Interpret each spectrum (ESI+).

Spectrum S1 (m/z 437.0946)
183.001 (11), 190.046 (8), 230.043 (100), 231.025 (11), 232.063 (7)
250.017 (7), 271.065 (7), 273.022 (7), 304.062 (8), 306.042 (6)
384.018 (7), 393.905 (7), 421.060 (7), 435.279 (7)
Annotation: Best ion formula, uncertain: C20H18N2NaO8+. A better scan would help confirm this. (p = 0.80). Retention 92 s.
Fragment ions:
304.062 C18H10NO4+
183.001 C4H4N2NaO5+

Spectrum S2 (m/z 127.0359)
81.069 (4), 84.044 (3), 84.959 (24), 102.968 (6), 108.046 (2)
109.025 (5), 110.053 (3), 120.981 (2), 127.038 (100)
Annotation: Likely inorganic or metal-containing ion. (p = 0.80). Retention 97 s.

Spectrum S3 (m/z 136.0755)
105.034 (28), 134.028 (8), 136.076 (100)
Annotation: Best ion formula, uncertain: C8H10NO+. A better scan would help confirm this. (p = 0.73). Retention 100 s.
Fragment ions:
136.076 C8H10NO+ precursor
105.034 C7H5O+ loss of CH5N

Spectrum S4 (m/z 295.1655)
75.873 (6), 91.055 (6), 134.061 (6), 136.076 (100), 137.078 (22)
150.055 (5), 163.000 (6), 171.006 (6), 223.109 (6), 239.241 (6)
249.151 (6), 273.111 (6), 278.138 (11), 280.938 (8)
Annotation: Likely H-Tyr-Leu-OH, CC(C)CC(NC(=O)C(N)Cc1ccc(O)cc1)C(=O)O or a close isomer (C15H22N2O4, [M+H]+). Likely class: Carboxylic acids and derivatives. (p = 0.76). Retention 110 s.
Fragment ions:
278.138 C15H20NO4+ loss of NH3
223.109 C11H15N2O3+ loss of C4H8O
150.055 C8H8NO2+
136.076 C8H10NO+
134.061 C8H8NO+
91.055 C7H7+
Chance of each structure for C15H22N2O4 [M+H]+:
H-Tyr-Leu-OH, CC(C)CC(NC(=O)C(N)Cc1ccc(O)cc1)C(=O)O: 24%
H-Tyr-Ile-OH, CCC(C)C(NC(=O)C(N)Cc1ccc(O)cc1)C(=O)O: 3%
not listed: 73%

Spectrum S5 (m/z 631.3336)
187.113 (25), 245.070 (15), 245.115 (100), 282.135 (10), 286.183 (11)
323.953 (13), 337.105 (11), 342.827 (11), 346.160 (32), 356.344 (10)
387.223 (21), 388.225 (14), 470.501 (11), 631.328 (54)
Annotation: Ion C27H47N6O11+, likely [M+H]+ of C27H46N6O11; structure open. A better scan would help confirm this. (p = 0.72). Retention 114 s.
Fragment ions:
631.328 C27H47N6O11+ precursor
187.113 C13H15O+

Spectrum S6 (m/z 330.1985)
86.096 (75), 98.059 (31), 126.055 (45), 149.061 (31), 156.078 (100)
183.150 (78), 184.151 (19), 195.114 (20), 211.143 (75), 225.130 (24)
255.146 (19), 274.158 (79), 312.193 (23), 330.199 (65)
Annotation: Low-mass fragments fit 86.096 C5H12N+. Retention 117 s.

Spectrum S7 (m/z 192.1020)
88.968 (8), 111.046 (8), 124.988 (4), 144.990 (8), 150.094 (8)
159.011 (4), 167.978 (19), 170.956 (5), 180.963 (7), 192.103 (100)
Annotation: Best ion formula, uncertain: C11H14NO2+. A better scan would help confirm this. Retention 122 s.

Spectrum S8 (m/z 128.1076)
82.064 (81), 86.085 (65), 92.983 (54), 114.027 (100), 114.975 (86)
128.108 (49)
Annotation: Ion C7H14NO+, likely [M+H]+ of C7H13NO; structure open. Retention 123 s.

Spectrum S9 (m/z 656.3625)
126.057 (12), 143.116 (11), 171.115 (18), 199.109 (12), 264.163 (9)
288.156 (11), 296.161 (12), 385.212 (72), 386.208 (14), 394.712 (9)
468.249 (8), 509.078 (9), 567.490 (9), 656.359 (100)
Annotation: Ion C29H50N7O10+, likely [M+H]+ of C29H49N7O10; structure open. Likely class: Polypeptides. A better scan would help confirm this. (p = 0.87). Retention 125 s.
Fragment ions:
656.359 C29H50N7O10+ precursor
386.208 C21H28N3O4+
385.212 C22H29N2O4+
199.109 C9H15N2O3+
Chance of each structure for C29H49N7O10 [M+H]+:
CC(N)C(=O)NC(C(=O)NC(C(=O)N1CCCC1C(=O)N1CCCC1C(=O)NC(C(=O)NC(C)C(=O)O)C(C)O)C(C)O)C(C)C (in silico): 12%
not listed: 88%

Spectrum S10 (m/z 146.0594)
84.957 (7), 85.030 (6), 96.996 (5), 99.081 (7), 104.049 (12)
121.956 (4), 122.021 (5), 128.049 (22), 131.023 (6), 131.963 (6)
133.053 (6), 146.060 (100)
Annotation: Best ion formula, uncertain: C9H8NO+. May be an in-source fragment. Retention 128 s.

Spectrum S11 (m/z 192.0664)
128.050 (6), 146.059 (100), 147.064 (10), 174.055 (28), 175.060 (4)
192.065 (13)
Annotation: Likely (2-oxo-2,3-dihydro-1H-indol-3-yl)acetic acid, O=C(O)CC1C(O)=Nc2ccccc21 (C10H9NO3, [M+H]+). (p = 0.78). Retention 129 s.
Fragment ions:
192.065 C10H10NO3+ precursor
174.055 C10H8NO2+ loss of H2O
146.059 C9H8NO+ loss of CH2O2
128.050 C9H6N+ loss of CH2O2 + H2O
Chance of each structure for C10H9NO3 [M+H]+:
(2-oxo-2,3-dihydro-1H-indol-3-yl)acetic acid, O=C(O)CC1C(O)=Nc2ccccc21: 78%
4-hydroxy-1,2-dihydroquinoline-2-carboxylic acid, O=C(O)C1C=C(O)c2ccccc2N1: 3%
not listed: 19%

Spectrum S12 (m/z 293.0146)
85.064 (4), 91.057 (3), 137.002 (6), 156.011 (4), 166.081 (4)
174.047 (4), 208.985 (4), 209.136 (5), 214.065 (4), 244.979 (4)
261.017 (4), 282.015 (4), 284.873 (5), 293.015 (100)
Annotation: [M+Na]+ of C9H10N4O2S2; a weak lead is sulfamethizole, Cc1nnc(NS(=O)(=O)c2ccc(N)cc2)s1 or something close to it. Retention 132 s.

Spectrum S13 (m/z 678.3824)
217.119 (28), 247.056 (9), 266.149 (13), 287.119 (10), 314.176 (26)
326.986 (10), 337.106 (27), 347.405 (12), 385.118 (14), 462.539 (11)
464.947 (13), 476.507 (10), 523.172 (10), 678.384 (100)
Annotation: Ion formula C32H52N7O9+; adduct and structure open. A better scan would help confirm this. Retention 134 s.

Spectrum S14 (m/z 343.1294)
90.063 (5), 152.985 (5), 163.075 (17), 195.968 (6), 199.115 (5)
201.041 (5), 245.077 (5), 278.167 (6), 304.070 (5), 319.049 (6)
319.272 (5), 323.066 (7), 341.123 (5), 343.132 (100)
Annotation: Best ion formula, uncertain: C18H19N2O5+. A better scan would help confirm this. Retention 136 s.

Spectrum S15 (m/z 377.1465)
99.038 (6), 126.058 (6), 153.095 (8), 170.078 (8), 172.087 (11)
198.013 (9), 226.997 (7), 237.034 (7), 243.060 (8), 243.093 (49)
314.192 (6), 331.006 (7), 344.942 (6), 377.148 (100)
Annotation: Best ion formula, uncertain: C17H21N4O6+. Retention 138 s.

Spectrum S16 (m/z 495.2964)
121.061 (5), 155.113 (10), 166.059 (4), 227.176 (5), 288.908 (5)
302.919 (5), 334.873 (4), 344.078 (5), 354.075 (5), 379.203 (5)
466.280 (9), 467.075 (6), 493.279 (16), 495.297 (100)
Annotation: Ion formula C28H39N4O4+; adduct and structure open. A better scan would help confirm this. Retention 139 s.

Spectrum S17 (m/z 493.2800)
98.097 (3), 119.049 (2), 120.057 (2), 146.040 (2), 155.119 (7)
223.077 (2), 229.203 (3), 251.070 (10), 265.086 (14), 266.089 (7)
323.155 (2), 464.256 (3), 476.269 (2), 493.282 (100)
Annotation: [M+H]+ of C28H36N4O4; a weak lead is O=C1C2c3cc(ccc3OC2c2ccc(O)cc2)C2CC(O)=NCCCN1CCCCNCCCN2 or something close to it. A better scan would help confirm this. (p = 0.51). Retention 150 s.
Fragment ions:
493.282 C28H37N4O4+ precursor
464.256 C27H34N3O4+ loss of CH3N
265.086 C17H13O3+
251.070 C16H11O3+
229.203 C11H25N4O+
223.077 C15H11O2+
155.119 C8H15N2O+
119.049 C8H7O+
98.097 C6H12N+
Chance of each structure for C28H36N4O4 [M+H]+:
O=C1C2c3cc(ccc3OC2c2ccc(O)cc2)C2CC(O)=NCCCN1CCCCNCCCN2: 34%
O=C1CC2NCCCNCCCCN(CCCN1)C(=O)C1c3c(cccc32)OC1c1ccc(O)cc1: 10%
O=C1CC2NCCCNCCCCN(CCCN1)C(=O)C=Cc1ccc(O)c(c1)Oc1ccc2cc1: 5%
not listed: 51%

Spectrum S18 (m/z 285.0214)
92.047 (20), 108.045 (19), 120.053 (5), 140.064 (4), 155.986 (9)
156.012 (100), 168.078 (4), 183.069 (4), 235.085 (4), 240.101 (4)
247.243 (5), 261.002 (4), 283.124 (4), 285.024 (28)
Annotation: Tentatively Sulfachloropyridazine, Nc1ccc(S(=O)(=O)Nc2ccc(Cl)nn2)cc1 (C10H9ClN4O2S, [M+H]+). Likely class: Benzene and substituted derivatives. A better scan would help confirm this. (p = 0.52). Retention 151 s.
Fragment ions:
156.012 C6H6NO2S+
108.045 C6H6NO+
Chance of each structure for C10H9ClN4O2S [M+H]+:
Sulfachloropyridazine, Nc1ccc(S(=O)(=O)Nc2ccc(Cl)nn2)cc1: 52%
Sulfaclozine, Nc1ccc(S(=O)(=O)Nc2cncc(Cl)n2)cc1: 30%
not listed: 18%

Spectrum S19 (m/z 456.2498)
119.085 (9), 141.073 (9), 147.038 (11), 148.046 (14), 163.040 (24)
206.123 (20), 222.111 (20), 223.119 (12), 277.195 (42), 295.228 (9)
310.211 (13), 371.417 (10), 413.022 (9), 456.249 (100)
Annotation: Ion formula C25H34N3O5+; adduct and structure open. A better scan would help confirm this. Retention 151 s.

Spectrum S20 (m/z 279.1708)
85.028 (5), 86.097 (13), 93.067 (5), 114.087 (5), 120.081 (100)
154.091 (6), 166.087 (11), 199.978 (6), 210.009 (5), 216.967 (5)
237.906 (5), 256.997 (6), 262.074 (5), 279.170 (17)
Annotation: Ion C15H23N2O3+, likely [M+H]+ of C15H22N2O3; structure open. Likely class: Carboxylic acids and derivatives. (p = 0.89). Retention 152 s.
Fragment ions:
279.170 C15H23N2O3+ precursor
166.087 C9H12NO2+
120.081 C8H10N+
93.067 C2H9N2O2+
86.097 C5H12N+
85.028 C4H5O2+

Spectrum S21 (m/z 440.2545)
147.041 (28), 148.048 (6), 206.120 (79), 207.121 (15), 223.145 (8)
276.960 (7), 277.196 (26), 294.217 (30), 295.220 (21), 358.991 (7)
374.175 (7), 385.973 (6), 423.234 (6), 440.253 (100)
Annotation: Ion formula C25H34N3O4+; adduct and structure open. A better scan would help confirm this. Retention 153 s.

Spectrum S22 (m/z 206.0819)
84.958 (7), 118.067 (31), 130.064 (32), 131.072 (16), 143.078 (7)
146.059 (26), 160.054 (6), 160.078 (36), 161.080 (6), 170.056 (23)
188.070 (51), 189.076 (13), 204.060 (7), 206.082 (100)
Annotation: Ion formula C11H12NO3+; adduct and structure open. A better scan would help confirm this. Retention 154 s.

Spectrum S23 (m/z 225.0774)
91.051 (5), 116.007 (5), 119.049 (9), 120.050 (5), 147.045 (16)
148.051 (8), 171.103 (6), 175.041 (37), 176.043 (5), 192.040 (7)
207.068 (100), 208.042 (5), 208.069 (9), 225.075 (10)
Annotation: Ion formula C11H13O5+; adduct and structure open. A better scan would help confirm this. Retention 162 s.

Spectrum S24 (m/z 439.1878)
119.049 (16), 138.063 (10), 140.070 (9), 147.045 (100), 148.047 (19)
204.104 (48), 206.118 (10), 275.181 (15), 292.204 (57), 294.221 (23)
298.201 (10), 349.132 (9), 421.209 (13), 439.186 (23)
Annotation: Best ion formula, uncertain: C24H27N2O6+. A better scan would help confirm this. (p = 0.74). Retention 164 s.
Fragment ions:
439.186 C24H27N2O6+ precursor
349.132 C24H17N2O+ loss of H10O5
292.204 C21H26N+
275.181 C21H23+
206.118 C12H16NO2+
147.045 C9H7O2+
140.070 C7H10NO2+
119.049 C8H7O+

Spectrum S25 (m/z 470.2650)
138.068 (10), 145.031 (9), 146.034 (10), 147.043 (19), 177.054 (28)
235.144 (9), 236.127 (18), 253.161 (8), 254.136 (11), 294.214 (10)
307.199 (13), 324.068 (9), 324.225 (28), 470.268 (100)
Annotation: Best ion formula, uncertain: C26H36N3O5+. Retention 165 s.

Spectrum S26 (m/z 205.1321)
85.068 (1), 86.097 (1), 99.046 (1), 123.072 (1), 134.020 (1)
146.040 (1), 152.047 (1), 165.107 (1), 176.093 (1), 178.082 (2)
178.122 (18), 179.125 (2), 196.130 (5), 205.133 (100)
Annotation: Best ion formula, uncertain: C10H18N2NaO+. A better scan would help confirm this. (p = 0.89). Retention 183 s.
Fragment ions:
205.133 C10H18N2NaO+ precursor
178.122 C9H17NNaO+ loss of HCN
86.097 C5H12N+

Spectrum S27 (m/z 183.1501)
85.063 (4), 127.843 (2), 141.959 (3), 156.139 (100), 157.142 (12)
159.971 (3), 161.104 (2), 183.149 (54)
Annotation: Ion C10H19N2O+, likely [M+H]+ of C10H18N2O; structure open. A better scan would help confirm this. (p = 0.90). Retention 183 s.
Fragment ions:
183.149 C10H19N2O+ precursor
156.139 C9H18NO+ loss of HCN

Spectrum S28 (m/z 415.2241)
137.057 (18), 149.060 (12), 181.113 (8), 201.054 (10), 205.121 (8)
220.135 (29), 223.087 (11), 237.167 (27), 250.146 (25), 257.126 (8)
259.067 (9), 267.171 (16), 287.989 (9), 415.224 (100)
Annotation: Ion formula C23H31N2O5+; adduct and structure open. A better scan would help confirm this. Retention 184 s.

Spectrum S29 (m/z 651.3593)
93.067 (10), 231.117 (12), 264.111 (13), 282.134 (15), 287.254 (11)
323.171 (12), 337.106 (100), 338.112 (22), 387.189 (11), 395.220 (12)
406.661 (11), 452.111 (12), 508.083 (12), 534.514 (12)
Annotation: Ion C32H51N4O10+, likely [M+H]+ of C32H50N4O10; structure open. A better scan would help confirm this. (p = 0.83). Retention 192 s.
Fragment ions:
282.134 C14H20NO5+
231.117 C18H15+
93.067 C2H9N2O2+
Chance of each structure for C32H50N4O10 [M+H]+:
CC(C)CC(NC(=O)C(Cc1ccccc1)NCC(=O)C(O)C(O)C(O)CO)C(=O)NC(CC(C)C)C(=O)N1CCCC1C(=O)O (in silico): 14%
not listed: 86%

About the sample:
Species: Homo sapiens
Mass spectrometer: impact
Time: day 12
Material: feces
Extract: ethanol-water (9:1)
Clinical group: healthy
Method: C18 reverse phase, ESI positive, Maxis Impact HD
Study: Malawi Legume Study
Keywords: Stool, metabolomics
